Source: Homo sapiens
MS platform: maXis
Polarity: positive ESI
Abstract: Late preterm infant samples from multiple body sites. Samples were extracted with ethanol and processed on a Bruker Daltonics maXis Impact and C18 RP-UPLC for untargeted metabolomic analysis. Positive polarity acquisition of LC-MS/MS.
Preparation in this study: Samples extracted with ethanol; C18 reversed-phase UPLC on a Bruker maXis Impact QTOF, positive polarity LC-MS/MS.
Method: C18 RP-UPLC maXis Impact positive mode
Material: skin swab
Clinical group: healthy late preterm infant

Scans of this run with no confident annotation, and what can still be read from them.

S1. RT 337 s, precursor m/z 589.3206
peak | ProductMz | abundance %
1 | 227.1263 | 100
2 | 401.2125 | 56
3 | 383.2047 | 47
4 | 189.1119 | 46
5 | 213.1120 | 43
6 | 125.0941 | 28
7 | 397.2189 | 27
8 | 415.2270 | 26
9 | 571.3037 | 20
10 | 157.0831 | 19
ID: Tentative composition C29H49O12+.

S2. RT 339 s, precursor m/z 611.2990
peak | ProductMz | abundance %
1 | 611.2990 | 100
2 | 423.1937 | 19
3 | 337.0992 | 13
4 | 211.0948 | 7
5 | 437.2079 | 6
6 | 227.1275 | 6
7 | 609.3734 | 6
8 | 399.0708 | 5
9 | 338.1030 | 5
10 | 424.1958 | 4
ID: Tentative composition C29H48NaO12+. This scan alone may not settle the call.

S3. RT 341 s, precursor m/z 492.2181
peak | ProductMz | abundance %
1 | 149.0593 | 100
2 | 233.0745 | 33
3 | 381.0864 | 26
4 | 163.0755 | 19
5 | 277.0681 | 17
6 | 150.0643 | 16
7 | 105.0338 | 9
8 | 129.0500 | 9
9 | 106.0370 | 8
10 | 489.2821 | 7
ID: Ion C25H34NO9+, likely [M+NH4]+ of C25H30O9; structure open. Another ion of the same compound would help confirm this. (p = 0.75)
